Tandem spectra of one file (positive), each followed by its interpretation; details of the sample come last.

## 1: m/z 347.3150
151.0964/38 C6H15O4+; 133.0859/19; 130.0862/8; 113.1323/2; 107.0702/8 C4H11O3+; 103.0753/4; 99.1167/3; 97.1011/4; 90.0629/2; 89.0596/100; 85.1011/29 C6H13+; 83.0854/3; 71.0855/45 C5H11+; 69.0700/4; 59.0494/7 C3H7O+; 57.0701/45 C4H9+
Assignment: Likely 2-[2-(2-tetradecoxyethoxy)ethoxy]ethanol, CCCCCCCCCCCCCCOCCOCCOCCO or a close isomer (C20H42O4, [M+H]+). Likely class: Organooxygen compounds. It comes off at 8.1 min.
Structure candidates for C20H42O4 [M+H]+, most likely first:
  2-[2-(2-tetradecoxyethoxy)ethoxy]ethanol, CCCCCCCCCCCCCCOCCOCCOCCO 0.71
  other 0.29

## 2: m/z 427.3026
427.3020/100 C22H44NaO6+ (precursor); 409.3500/2; 369.2963/1 C20H42NaO4+; 313.2729/3 C19H37O3+; 239.2364/1 C16H31O+; 189.0750/2 C8H13O5+; 171.0653/1 C8H11O4+; 129.0543/1 C6H9O3+; 125.0959/2 C8H13O+; 123.1167/3 C9H15+; 115.0389/8 C5H7O3+; 111.0440/2 C6H7O2+; 109.1011/5 C8H13+; 107.0855/2 C8H11+; 101.0599/2 C5H9O2+; 97.1011/5 C7H13+; 95.0854/8 C7H11+; 87.0440/10 C4H7O2+; 85.1011/5 C6H13+; 83.0854/4 C6H11+; 83.0491/1 C5H7O+; 81.0699/6 C6H9+; 71.0855/8 C5H11+; 69.0699/4 C5H9+; 67.0543/3 C5H7+; 59.0493/1 C3H7O+; 57.0701/9 C4H9+; 55.0545/3 C4H7+
Assignment: Ion C22H44NaO6+, likely [M+Na]+ of C22H44O6; structure open. This ion alone may not settle the call. It comes off at 8.0 min.

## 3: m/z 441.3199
441.3186/100 C25H45O6+ (precursor); 361.3307/3; 213.1094/4; 180.0657/5; 151.0964/15 C6H15O4+; 149.1323/3 C11H17+; 147.0650/4 C6H11O4+; 135.1167/4 C10H15+; 133.0860/6; 129.0545/9 C6H9O3+; 123.1168/4 C9H15+; 121.1010/4 C9H13+; 111.0440/10 C6H7O2+; 109.1011/8 C8H13+; 107.0855/4 C8H11+; 101.0597/11 C5H9O2+; 97.1011/4 C7H13+; 95.0854/12 C7H11+; 89.0596/20; 85.1011/8 C6H13+; 83.0854/8 C6H11+; 83.0490/4 C5H7O+; 81.0699/9 C6H9+; 71.0855/13 C5H11+; 69.0700/6 C5H9+; 67.0543/3 C5H7+; 57.0701/12 C4H9+; 55.0545/6 C4H7+
Assignment: Best ion formula, uncertain: C25H45O6+. Possibly formed in the source. It comes off at 8.1 min.

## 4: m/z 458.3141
439.3574/5; 421.3463/8; 417.2510/6; 362.3345/8; 361.3308/67 C21H45O4+; 207.0163/5; 205.0005/4; 175.1473/5 C13H19+; 151.0963/95 C6H15O4+; 149.1322/8 C11H17+; 135.1167/5 C10H15+; 133.1005/4 C10H13+; 133.0858/33 C6H13O3+; 130.0862/6; 121.1014/5 C9H13+; 109.1012/8 C8H13+; 107.0855/8 C8H11+; 107.0701/6 C4H11O3+; 97.1012/6 C7H13+; 95.0855/9 C7H11+; 93.0700/5 C7H9+; 89.0596/100 C4H9O2+; 85.1011/18 C6H13+; 83.0855/7 C6H11+; 81.0699/8 C6H9+; 71.0855/24 C5H11+; 69.0700/7 C5H9+; 57.0701/20 C4H9+
Assignment: Ion C21H48NO7S+, likely [M+NH4]+ of C21H44O7S; structure open. It comes off at 8.0 min.
Structure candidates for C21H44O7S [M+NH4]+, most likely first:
  2-[2-(2-pentadecoxyethoxy)ethoxy]ethyl hydrogen sulfate, CCCCCCCCCCCCCCCOCCOCCOCCOS(=O)(=O)O 0.43
  other 0.57

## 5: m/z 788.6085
231.1952/4; 184.0730/3; 177.1122/2; 175.1328/3; 173.1534/26 C10H21O2+; 133.0858/5 C6H13O3+; 117.0908/13 C6H13O2+; 115.1116/20 C7H15O+; 101.0961/4; 97.1012/2; 89.0596/11 C4H9O2+; 87.0440/4 C4H7O2+; 85.1011/6 C6H13+; 73.0648/3; 71.0855/10 C5H11+; 59.0494/100 C3H7O+; 57.0701/19 C4H9+; 57.0337/3
Assignment: Ion C40H86NO13+, likely [M+NH4]+ of C40H82O13; structure open. Likely class: Organooxygen compounds. It comes off at 8.1 min.
Structure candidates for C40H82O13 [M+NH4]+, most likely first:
  CCCCOCC(C)OCC(C)OCC(C)OCC(C)OCC(C)OCC(C)OCC(C)OCC(C)OCC(C)OCC(C)OCC(C)OCC(C)O 0.40
  CCCCOC(C)COC(C)COC(C)COC(C)COC(C)COC(C)COC(C)COC(C)COC(C)COC(C)COC(C)COC(C)CO 0.26
  other 0.34

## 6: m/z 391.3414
391.3414/8 C22H47O5+ (precursor); 195.1226/24 C8H19O5+; 177.1119/7; 167.0337/6; 151.0963/6 C6H15O4+; 150.0265/2; 149.0231/43; 133.0858/37; 130.0862/8; 107.0702/7 C4H11O3+; 99.1167/2; 97.1012/4; 90.0629/2; 89.0596/100; 85.1011/22 C6H13+; 83.0854/3; 73.0647/3; 71.0855/38 C5H11+; 69.0699/3; 57.0701/34 C4H9+
Assignment: Tentatively 2-[2-[2-(2-tetradecoxyethoxy)ethoxy]ethoxy]ethanol, CCCCCCCCCCCCCCOCCOCCOCCOCCO or a related isomer (C22H46O5, [M+H]+). Likely class: Organooxygen compounds. It comes off at 8.1 min.
Structure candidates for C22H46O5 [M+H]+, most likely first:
  2-[2-[2-(2-tetradecoxyethoxy)ethoxy]ethoxy]ethanol, CCCCCCCCCCCCCCOCCOCCOCCOCCO 0.64
  other 0.36

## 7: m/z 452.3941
436.3705/6; 435.3675/33 C24H51O6+; 285.2787/4; 239.1486/27 C10H23O6+; 195.1225/3; 177.1119/12; 151.0963/4 C6H15O4+; 133.0858/55; 130.0862/4; 111.1167/3; 107.0702/3; 99.1167/3; 97.1011/4; 90.0629/2; 89.0596/100; 87.0440/2; 85.1011/19 C6H13+; 83.0854/4; 73.0648/4 C4H9O+; 71.0855/25 C5H11+; 69.0699/3; 57.0701/24 C4H9+
Assignment: Tentatively CCCCCCCCCCCCCCOCCOCCOCCOCCOCCO or a related isomer (C24H50O6, [M+NH4]+). Likely class: Organooxygen compounds. It comes off at 8.1 min.
Structure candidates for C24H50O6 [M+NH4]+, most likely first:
  CCCCCCCCCCCCCCOCCOCCOCCOCCOCCO 0.55
  other 0.45

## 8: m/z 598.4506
437.3424/9; 285.2786/8 C18H37O2+; 191.0915/8 C8H15O5+; 177.1120/21 C8H17O4+; 147.1013/9 C7H15O3+; 147.0650/12 C6H11O4+; 137.1326/7 C10H17+; 133.0858/48 C6H13O3+; 131.0703/8 C6H11O3+; 117.0910/18 C6H13O2+; 111.1167/7 C8H15+; 109.1013/8 C8H13+; 107.0854/7 C8H11+; 103.0753/18 C5H11O2+; 103.0389/93 C4H7O3+; 99.1168/9 C7H15+; 97.1012/13 C7H13+; 95.0854/11 C7H11+; 89.0596/100 C4H9O2+; 87.0440/34 C4H7O2+; 85.1012/52 C6H13+; 83.0855/12 C6H11+; 81.0698/10 C6H9+; 73.0648/16 C4H9O+; 71.0856/77 C5H11+; 69.0699/14 C5H9+; 59.0494/31 C3H7O+; 57.0701/67 C4H9+
Assignment: Tentatively CCCCCCCCCCCCCCOCCOCCOCCOCCOCCOCCOCCOCC(=O)O or a related isomer (C30H60O10, [M+NH4]+). Likely class: Carboxylic acids and derivatives. It comes off at 8.0 min.
Structure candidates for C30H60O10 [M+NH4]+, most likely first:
  CCCCCCCCCCCCCCOCCOCCOCCOCCOCCOCCOCCOCC(=O)O 0.60
  other 0.40

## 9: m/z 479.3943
283.1748/7 C12H27O7+; 269.2474/3; 195.1225/2; 177.1119/12; 133.0858/44; 130.0861/8; 117.0909/3; 111.1168/2; 107.0702/3; 99.1167/3; 97.1011/4 C7H13+; 90.0629/2; 89.0596/100; 87.0440/9 C4H7O2+; 85.1011/20 C6H13+; 83.0855/4 C6H11+; 73.0647/6 C4H9O+; 71.0855/29 C5H11+; 69.0699/3; 57.0701/27 C4H9+
Assignment: Tentatively 3,6,9,12,15,18-Hexaoxadotriacontan-1-ol, CCCCCCCCCCCCCCOCCOCCOCCOCCOCCOCCO or a related isomer (C26H54O7, [M+H]+). Likely class: Organooxygen compounds. It comes off at 8.0 min.
Structure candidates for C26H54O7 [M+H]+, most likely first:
  3,6,9,12,15,18-Hexaoxadotriacontan-1-ol, CCCCCCCCCCCCCCOCCOCCOCCOCCOCCOCCO 0.66
  other 0.34

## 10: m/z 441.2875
361.3311/18 C21H45O4+; 180.0654/27; 152.0705/11; 151.0963/74 C6H15O4+; 149.1324/10 C11H17+; 147.0650/24 C6H11O4+; 143.0701/13 C7H11O3+; 135.1168/13 C10H15+; 133.0858/26 C6H13O3+; 129.0544/48 C6H9O3+; 123.1166/15 C9H15+; 121.1009/12 C9H13+; 111.0440/51 C6H7O2+; 109.1012/33 C8H13+; 107.0853/14 C8H11+; 101.0597/46 C5H9O2+; 97.1010/18 C7H13+; 95.0854/45 C7H11+; 89.0596/100 C4H9O2+; 85.1011/39 C6H13+; 83.0854/32 C6H11+; 83.0490/18 C5H7O+; 81.0698/35 C6H9+; 71.0855/59 C5H11+; 69.0700/25 C5H9+; 67.0543/12 C5H7+; 57.0701/67 C4H9+; 55.0545/24 C4H7+
Assignment: Ion C21H45O7S+, likely [M+H]+ of C21H44O7S; structure open. This ion alone may not settle the call. It comes off at 8.0 min.

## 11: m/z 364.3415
348.3189/2; 347.3154/20 C20H43O4+; 271.2627/4; 169.1948/2; 152.0995/3; 151.0963/75 C6H15O4+; 133.0859/25; 130.0863/7; 113.1323/2; 111.1169/3; 109.1013/3; 107.0702/6 C4H11O3+; 103.0753/7 C5H11O2+; 99.1166/3; 97.1011/5 C7H13+; 95.0854/2; 90.0629/2; 89.0596/100; 87.0803/4 C5H11O+; 85.1011/32 C6H13+; 83.0856/4 C6H11+; 81.0697/3; 71.0855/47 C5H11+; 69.0699/5 C5H9+; 59.0494/10 C3H7O+; 57.0701/44 C4H9+
Assignment: Tentatively 2-[2-(2-tetradecoxyethoxy)ethoxy]ethanol, CCCCCCCCCCCCCCOCCOCCOCCO or a related isomer (C20H42O4, [M+NH4]+). Likely class: Organooxygen compounds. It comes off at 8.1 min.
Structure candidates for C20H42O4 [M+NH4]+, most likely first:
  2-[2-(2-tetradecoxyethoxy)ethoxy]ethanol, CCCCCCCCCCCCCCOCCOCCOCCO 0.63
  other 0.37

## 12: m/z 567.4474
371.2264/2; 285.2786/3; 283.2625/2; 269.2473/3; 177.1119/14 C8H17O4+; 173.0807/2; 133.0858/50 C6H13O3+; 130.0862/8; 117.0908/5 C6H13O2+; 111.1167/3; 107.0702/3; 99.1167/3; 97.1011/5 C7H13+; 90.0630/2; 89.0596/100 C4H9O2+; 87.0440/10 C4H7O2+; 85.1011/21 C6H13+; 83.0854/4 C6H11+; 73.0647/7 C4H9O+; 71.0855/31 C5H11+; 69.0699/5 C5H9+; 59.0493/3; 57.0701/29 C4H9+
Assignment: Tentatively CCCCCCCCCCCCCCOCCOCCOCCOCCOCCOCCOCCOCCO or a related isomer (C30H62O9, [M+H]+). Likely class: Organooxygen compounds. It comes off at 8.0 min.
Structure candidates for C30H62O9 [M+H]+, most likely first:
  CCCCCCCCCCCCCCOCCOCCOCCOCCOCCOCCOCCOCCO 0.51
  other 0.49

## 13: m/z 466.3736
449.3392/11; 384.3172/11; 253.1280/16 C10H21O7+; 239.1485/25 C10H23O6+; 235.1174/11 C10H19O6+; 207.1227/18 C9H19O5+; 200.0401/12; 199.0365/100; 133.0859/55; 131.0703/12 C6H11O3+; 121.0859/16 C5H13O3+; 109.1011/18 C8H13+; 103.0753/67 C5H11O2+; 103.0389/81 C4H7O3+; 98.9841/16; 97.1012/16 C7H13+; 95.0855/14 C7H11+; 89.0597/85; 87.0440/96 C4H7O2+; 85.1011/50 C6H13+; 83.0854/17 C6H11+; 81.0698/14 C6H9+; 73.0284/10 C3H5O2+; 71.0855/74 C5H11+; 69.0699/10 C5H9+; 67.0544/9 C5H7+; 59.0494/29 C3H7O+; 57.0702/72 C4H9+
Assignment: Ion C24H52NO7+, likely [M+NH4]+ of C24H48O7; structure open. It comes off at 8.0 min.

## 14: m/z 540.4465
523.4211/9 C28H59O8+; 499.2028/4; 461.2757/4; 419.2467/11; 327.2009/38 C14H31O8+; 283.1747/4; 239.1482/4 C10H23O6+; 221.1381/4; 209.0109/4; 206.9959/4; 177.1120/19; 133.0858/69; 130.0861/7; 117.0908/10 C6H13O2+; 115.0752/7 C6H11O2+; 103.0753/4 C5H11O2+; 99.1169/3; 97.1010/4 C7H13+; 89.0596/100; 87.0440/7 C4H7O2+; 85.1011/20 C6H13+; 83.0855/3; 73.0647/5 C4H9O+; 71.0855/30 C5H11+; 69.0699/4 C5H9+; 59.0494/32 C3H7O+; 57.0701/28 C4H9+; 57.0337/4
Assignment: Tentatively CCCCCCCCCCCCCCOCCOCCOCCOCCOCCOCCOCCO or a related isomer (C28H58O8, [M+NH4]+). Likely class: Organooxygen compounds. It comes off at 8.0 min.
Structure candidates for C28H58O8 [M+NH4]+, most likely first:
  CCCCCCCCCCCCCCOCCOCCOCCOCCOCCOCCOCCO 0.55
  other 0.45

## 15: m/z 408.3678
391.3414/23 C22H47O5+; 271.2633/4; 257.2475/6; 257.0442/11; 195.1227/61 C8H19O5+; 177.1124/6; 151.0965/5 C6H15O4+; 147.1016/5 C7H15O3+; 133.0858/27; 131.1066/6 C7H15O2+; 130.0862/8; 111.1168/5 C8H15+; 109.1011/5 C8H13+; 107.0703/8 C4H11O3+; 103.0753/11 C5H11O2+; 99.1168/7 C7H15+; 97.1009/6 C7H13+; 95.0855/6 C7H11+; 89.0596/100; 87.0804/6 C5H11O+; 87.0441/6 C4H7O2+; 85.1011/42 C6H13+; 83.0854/5 C6H11+; 81.0698/7 C6H9+; 71.0856/56 C5H11+; 69.0699/8 C5H9+; 59.0494/15 C3H7O+; 57.0701/59 C4H9+
Assignment: Tentatively 2-[2-[2-(2-tetradecoxyethoxy)ethoxy]ethoxy]ethanol, CCCCCCCCCCCCCCOCCOCCOCCOCCO or a related isomer (C22H46O5, [M+NH4]+). Likely class: Organooxygen compounds. It comes off at 8.0 min.
Structure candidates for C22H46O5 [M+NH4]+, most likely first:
  2-[2-[2-(2-tetradecoxyethoxy)ethoxy]ethoxy]ethanol, CCCCCCCCCCCCCCOCCOCCOCCOCCO 0.67
  other 0.33

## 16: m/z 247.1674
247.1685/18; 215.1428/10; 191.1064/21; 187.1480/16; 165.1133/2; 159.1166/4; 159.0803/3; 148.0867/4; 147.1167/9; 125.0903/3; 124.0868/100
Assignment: Possibly a dimer of the ion at 124.0868. Fragments with one fitting formula: 147.1167 C11H15+, 124.0868 C6H10N3+. It comes off at 8.1 min.

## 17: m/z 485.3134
406.3614/5; 405.3569/35 C23H49O5+; 203.1055/4 C13H15O2+; 195.1226/40 C8H19O5+; 191.1800/4; 177.1120/14 C8H17O4+; 159.1169/3; 151.0964/5 C6H15O4+; 142.9386/5; 133.0858/50 C6H13O3+; 130.0862/7; 121.1009/3; 117.0909/5 C6H13O2+; 109.1012/5 C8H13+; 107.0855/3; 107.0702/6 C4H11O3+; 97.1011/7 C7H13+; 95.0854/7 C7H11+; 90.0631/4; 89.0596/100 C4H9O2+; 87.0441/5 C4H7O2+; 85.1011/20 C6H13+; 83.0854/6 C6H11+; 81.0698/6 C6H9+; 71.0855/35 C5H11+; 69.0699/7 C5H9+; 59.0494/8 C3H7O+; 57.0701/31 C4H9+
Assignment: Best ion formula, uncertain: C23H49O8S+. It comes off at 8.1 min.
Structure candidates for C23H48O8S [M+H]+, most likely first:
  CCCCCCCCCCCCCCCOCCOCCOCCOCCOS(=O)(=O)O 0.40
  other 0.60

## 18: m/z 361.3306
151.0963/39 C6H15O4+; 133.0858/18; 130.0862/8; 107.0702/7 C4H11O3+; 97.1012/3; 90.0629/2; 89.0596/100; 85.1011/19 C6H13+; 83.0855/3; 71.0855/29 C5H11+; 69.0700/3; 57.0701/29 C4H9+
Assignment: Tentatively 2-[2-(2-pentadecoxyethoxy)ethoxy]ethanol, CCCCCCCCCCCCCCCOCCOCCOCCO or a related isomer (C21H44O4, [M+H]+). Likely class: Organooxygen compounds. It comes off at 8.0 min.
Structure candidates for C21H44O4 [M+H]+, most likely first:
  2-[2-(2-pentadecoxyethoxy)ethoxy]ethanol, CCCCCCCCCCCCCCCOCCOCCOCCO 0.67
  other 0.33

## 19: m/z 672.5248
655.4993/6 C34H71O11+; 459.2791/3; 329.3044/4; 285.2787/7 C18H37O2+; 283.1751/2; 221.1382/4; 197.2263/2; 177.1120/22 C8H17O4+; 134.0892/2; 133.0858/58 C6H13O3+; 131.0700/3; 130.0862/9; 117.0909/9 C6H13O2+; 111.1169/3; 107.0703/3; 99.1169/3; 97.1012/6 C7H13+; 95.0855/2; 90.0629/2; 89.0596/100 C4H9O2+; 87.0440/10 C4H7O2+; 85.1011/19 C6H13+; 83.0855/5 C6H11+; 73.0647/8 C4H9O+; 71.0856/27 C5H11+; 69.0699/4; 59.0494/4; 57.0701/25 C4H9+
Assignment: Tentatively CCCCCCCCCCCCCCOCCOCCOCCOCCOCCOCCOCCOCCOCCOCCO or a related isomer (C34H70O11, [M+NH4]+). Likely class: Organooxygen compounds. It comes off at 8.0 min.
Structure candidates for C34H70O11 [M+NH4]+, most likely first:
  CCCCCCCCCCCCCCOCCOCCOCCOCCOCCOCCOCCOCCOCCOCCO 0.58
  other 0.42

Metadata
Source given for the study: built environment
Mass spectrometer: Q Exactive
Preparation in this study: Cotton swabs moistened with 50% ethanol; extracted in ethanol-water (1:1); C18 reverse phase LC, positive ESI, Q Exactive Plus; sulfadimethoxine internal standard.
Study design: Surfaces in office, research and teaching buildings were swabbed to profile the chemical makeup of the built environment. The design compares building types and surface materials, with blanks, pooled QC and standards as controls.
This injection: surface location: floor_addIfOfficeOrLab; method: C18 positive ESI Q Exactive Plus; setting: office building; material: linoleum surface swab; extract: 50% ethanol
Dataset: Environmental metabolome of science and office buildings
